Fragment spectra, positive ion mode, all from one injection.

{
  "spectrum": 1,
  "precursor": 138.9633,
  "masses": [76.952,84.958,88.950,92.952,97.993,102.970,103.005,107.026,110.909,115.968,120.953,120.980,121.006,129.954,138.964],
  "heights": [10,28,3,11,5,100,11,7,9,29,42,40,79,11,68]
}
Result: Reads as inorganic or metal-containing ion. (p = 0.80). tR 22.4 min.

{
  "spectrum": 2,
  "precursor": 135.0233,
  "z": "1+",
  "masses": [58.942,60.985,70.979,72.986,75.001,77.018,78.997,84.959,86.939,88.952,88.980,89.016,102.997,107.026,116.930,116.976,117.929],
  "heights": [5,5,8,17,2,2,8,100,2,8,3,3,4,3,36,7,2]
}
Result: Reads as inorganic or metal-containing ion. (p = 0.80). tR 22.5 min.

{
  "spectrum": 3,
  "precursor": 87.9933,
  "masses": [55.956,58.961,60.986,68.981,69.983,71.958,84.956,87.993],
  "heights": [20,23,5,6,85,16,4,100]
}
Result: Reads as inorganic or metal-containing ion. (p = 0.80). tR 22.8 min.

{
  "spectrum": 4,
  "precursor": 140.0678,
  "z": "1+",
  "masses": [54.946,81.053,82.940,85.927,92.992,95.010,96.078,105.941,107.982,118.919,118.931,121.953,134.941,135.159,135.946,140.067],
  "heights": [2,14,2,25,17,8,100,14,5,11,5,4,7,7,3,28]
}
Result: Tentative composition C5H11NNaO2+. (p = 0.76). tR 22.9 min.
Annotated peaks: m/z 140.067 C5H11NNaO2+ (precursor); m/z 96.078 C4H11NNa+ loss of CO2; m/z 95.010 C3H4NaO2+ loss of C2H7N

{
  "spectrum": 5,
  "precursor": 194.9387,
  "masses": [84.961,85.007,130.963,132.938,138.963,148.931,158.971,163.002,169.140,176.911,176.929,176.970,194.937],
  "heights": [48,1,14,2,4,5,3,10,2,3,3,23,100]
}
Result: Reads as inorganic or metal-containing ion. A better scan would help confirm this. (p = 0.78). tR 22.9 min.

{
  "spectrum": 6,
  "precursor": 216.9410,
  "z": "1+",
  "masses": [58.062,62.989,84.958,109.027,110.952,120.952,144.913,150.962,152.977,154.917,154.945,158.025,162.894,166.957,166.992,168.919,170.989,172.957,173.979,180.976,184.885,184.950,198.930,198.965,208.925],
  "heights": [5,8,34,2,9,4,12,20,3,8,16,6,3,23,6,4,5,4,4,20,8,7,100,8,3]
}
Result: Reads as inorganic or metal-containing ion. (p = 0.65). tR 23.1 min.

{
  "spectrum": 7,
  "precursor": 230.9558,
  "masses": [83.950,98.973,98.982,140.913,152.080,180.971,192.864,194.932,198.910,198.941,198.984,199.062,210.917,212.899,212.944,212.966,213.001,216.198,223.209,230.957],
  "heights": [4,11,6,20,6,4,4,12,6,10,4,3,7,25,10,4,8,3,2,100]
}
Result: Reads as inorganic or metal-containing ion. (p = 0.65). tR 23.2 min.

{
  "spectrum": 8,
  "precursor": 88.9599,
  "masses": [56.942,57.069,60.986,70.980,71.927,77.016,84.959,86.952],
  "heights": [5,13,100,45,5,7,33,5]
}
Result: Reads as inorganic or metal-containing ion. (p = 0.80). tR 23.2 min.

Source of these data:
Sample origin: Mus musculus
Acquired on: 6545 Q-TOF LC/MS
Material: bronchoalveolar lavage fluid
Extract: chloroform-methanol-water (1:3:1)
Treatment: sham (no EV treatment)
Health: ARDS model
Latitude and longitude as deposited: 40.00 N, 83.02 W
Study: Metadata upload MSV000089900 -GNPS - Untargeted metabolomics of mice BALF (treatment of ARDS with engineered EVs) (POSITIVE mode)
Keywords: BALF, Mouse, ARDS, Extracellular vesicles
Accession: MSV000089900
